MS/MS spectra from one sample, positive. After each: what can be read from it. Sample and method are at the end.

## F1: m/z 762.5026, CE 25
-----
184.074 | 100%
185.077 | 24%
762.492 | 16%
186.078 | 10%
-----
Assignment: Ion formula probably C41H74NNaO8P+. Likely class: Glycerophospholipids. The spectrum may be mixed. Eluted at 586 s.

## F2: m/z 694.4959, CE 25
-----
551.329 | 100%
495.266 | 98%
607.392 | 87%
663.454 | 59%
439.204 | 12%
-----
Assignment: Formula candidates: C45H64N3O3+, score 0.19. Eluted at 587 s.

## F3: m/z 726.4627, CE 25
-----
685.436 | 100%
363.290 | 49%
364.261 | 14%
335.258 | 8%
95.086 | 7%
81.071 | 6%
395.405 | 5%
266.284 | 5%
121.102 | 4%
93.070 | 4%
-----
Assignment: By mass alone: 95.086 C7H11+, 81.071 C6H9+. Eluted at 590 s.

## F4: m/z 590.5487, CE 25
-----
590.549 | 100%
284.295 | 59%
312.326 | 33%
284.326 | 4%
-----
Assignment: Composition C36H73NNaO3+; not identified further. Another ion of the same compound would help confirm this. Eluted at 602 s.

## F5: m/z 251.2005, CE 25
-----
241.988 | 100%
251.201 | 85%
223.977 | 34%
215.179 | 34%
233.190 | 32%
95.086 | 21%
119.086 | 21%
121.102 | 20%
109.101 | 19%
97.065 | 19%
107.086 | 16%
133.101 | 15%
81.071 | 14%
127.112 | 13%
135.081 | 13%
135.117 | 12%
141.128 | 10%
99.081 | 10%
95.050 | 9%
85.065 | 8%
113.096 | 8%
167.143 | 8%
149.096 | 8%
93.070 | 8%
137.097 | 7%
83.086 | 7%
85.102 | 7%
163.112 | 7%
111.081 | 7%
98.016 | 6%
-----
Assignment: Composition C16H27O2+; not identified further. Eluted at 608 s.
Fragment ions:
- 81.071 C6H9+
- 83.086 C6H11+
- 85.065 C5H9O+
- 85.102 C6H13+
- 93.070 C7H9+
- 95.050 C6H7O+
- 95.086 C7H11+
- 97.065 C6H9O+
- 99.081 C6H11O+
- 107.086 C8H11+
- 109.101 C8H13+
- 111.081 C7H11O+
- 113.096 C7H13O+
- 119.086 C9H11+
- 121.102 C9H13+
- 127.112 C8H15O+
- 133.101 C10H13+
- 135.081 C9H11O+
- 135.117 C10H15+
- 137.097 C9H13O+
- 141.128 C9H17O+
- 149.096 C10H13O+
- 163.112 C11H15O+ loss of C5H12O
- 167.143 C11H19O+ loss of C5H8O
- 215.179 C16H23+ loss of 2 H2O
- 251.201 C16H27O2+ (precursor)

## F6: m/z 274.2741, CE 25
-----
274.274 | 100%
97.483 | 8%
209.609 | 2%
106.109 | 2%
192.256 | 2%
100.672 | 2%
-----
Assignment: Composition C16H36NO2+; not identified further. A better scan would help confirm this. Eluted at 621 s.

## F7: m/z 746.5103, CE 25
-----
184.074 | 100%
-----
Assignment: Ion formula probably C43H73NO7P+. The spectrum may be mixed. Eluted at 622 s.
Fragment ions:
- 184.074 C5H15NO4P+

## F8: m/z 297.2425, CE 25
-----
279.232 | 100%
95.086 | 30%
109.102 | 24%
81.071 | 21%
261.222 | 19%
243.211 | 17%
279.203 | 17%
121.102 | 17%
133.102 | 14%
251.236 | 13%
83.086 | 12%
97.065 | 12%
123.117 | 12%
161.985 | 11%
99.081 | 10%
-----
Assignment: Composition C18H33O3+; not identified further. Eluted at 628 s.
Fragment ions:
- 81.071 C6H9+
- 83.086 C6H11+
- 95.086 C7H11+
- 97.065 C6H9O+
- 99.081 C6H11O+
- 109.102 C8H13+
- 121.102 C9H13+
- 123.117 C9H15+
- 133.102 C10H13+
- 261.222 C18H29O+ loss of 2 H2O

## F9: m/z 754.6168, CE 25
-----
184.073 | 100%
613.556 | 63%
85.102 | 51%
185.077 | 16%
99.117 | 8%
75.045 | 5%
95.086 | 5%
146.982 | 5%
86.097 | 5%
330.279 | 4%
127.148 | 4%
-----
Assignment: By mass alone: 99.117 C7H15+, 85.102 C6H13+. The spectrum may be mixed. Eluted at 637 s.

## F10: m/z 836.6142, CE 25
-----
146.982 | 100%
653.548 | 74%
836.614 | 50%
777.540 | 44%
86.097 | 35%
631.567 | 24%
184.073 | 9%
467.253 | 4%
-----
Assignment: Ion C46H88NNaO8P+, likely [M+Na]+ of C46H88NO8P; structure open. Likely class: Glycerophospholipids. A better scan would help confirm this. Eluted at 642 s.
Fragment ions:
- 86.097 C5H12N+
- 146.982 C2H5NaO4P+
- 631.567 C39H76NaO4+
- 836.614 C46H88NNaO8P+ (precursor)

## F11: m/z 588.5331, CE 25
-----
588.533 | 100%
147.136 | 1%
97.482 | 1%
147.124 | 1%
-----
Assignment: Composition C36H71NNaO3+; not identified further. Another ion of the same compound would help confirm this. Eluted at 647 s.

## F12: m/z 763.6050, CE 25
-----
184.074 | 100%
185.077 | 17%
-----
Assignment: Probably PC 34:0, C42H84NO8P, as [M+H]+. What was isolated is the M+1 isotope of that ion. Eluted at 665 s.

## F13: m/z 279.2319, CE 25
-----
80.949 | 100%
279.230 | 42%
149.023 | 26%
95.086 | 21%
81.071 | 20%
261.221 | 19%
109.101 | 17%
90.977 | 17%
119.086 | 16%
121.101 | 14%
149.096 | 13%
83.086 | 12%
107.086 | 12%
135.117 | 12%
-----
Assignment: Composition C18H31O2+; not identified further. Eluted at 668 s.

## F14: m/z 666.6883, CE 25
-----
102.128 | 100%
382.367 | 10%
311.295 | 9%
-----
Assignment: By mass alone: 102.128 C6H16N+. Formula candidates: C42H88N3O2+, score 0.29. Eluted at 670 s.

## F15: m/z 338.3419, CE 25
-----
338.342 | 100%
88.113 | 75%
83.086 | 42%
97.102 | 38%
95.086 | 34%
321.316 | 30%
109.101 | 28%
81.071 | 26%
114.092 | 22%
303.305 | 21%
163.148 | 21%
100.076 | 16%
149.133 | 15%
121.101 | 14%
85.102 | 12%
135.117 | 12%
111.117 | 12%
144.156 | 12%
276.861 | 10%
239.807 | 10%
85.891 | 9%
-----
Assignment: Ion C22H44NO+, likely [M+H]+ of C22H43NO; structure open. Likely class: Fatty Acyls. Eluted at 676 s.
Fragment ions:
- 81.071 C6H9+
- 83.086 C6H11+
- 85.102 C6H13+
- 88.113 C5H14N+
- 95.086 C7H11+
- 97.102 C7H13+
- 100.076 C5H10NO+
- 109.101 C8H13+
- 111.117 C8H15+
- 114.092 C6H12NO+
- 121.101 C9H13+
- 135.117 C10H15+
- 149.133 C11H17+
- 163.148 C12H19+
- 303.305 C22H39+ loss of H2O + NH3
- 338.342 C22H44NO+ (precursor)

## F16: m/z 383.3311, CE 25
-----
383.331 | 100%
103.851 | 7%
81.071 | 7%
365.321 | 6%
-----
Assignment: Ion formula probably C27H43O+. Eluted at 682 s.
Fragment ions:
- 81.071 C6H9+
- 365.321 C27H41+ loss of H2O
- 383.331 C27H43O+ (precursor)
Possible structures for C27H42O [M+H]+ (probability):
- CC(C)CCCC(C)C1CCC2C3=CC=C4CC(O)CCC4(C)C3=CCC21C 0.30
- CC(C)=CCCC(C)C1CC=C2C3=C(CCC21C)C1(C)CCC(O)CC1CC3 0.08
- 26,27-dehydrozymosterol, CC(CCC=C1CC1)C1CCC2C3=C(CCC21C)C1(C)CCC(O)CC1CC3 0.06
- none of these 0.56

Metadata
Source: Homo sapiens
Acquired on: Thermo Q Exactive Orbitrap
Sample: blank or medium control
Material: renal cancer cells
Genotype: control shRNA (shNC)
Strain: RCC4
Method: positive ion mode
Medium: DMEM with 10% fetal bovine serum
Extract: methanol-chloroform lipid extraction
Project: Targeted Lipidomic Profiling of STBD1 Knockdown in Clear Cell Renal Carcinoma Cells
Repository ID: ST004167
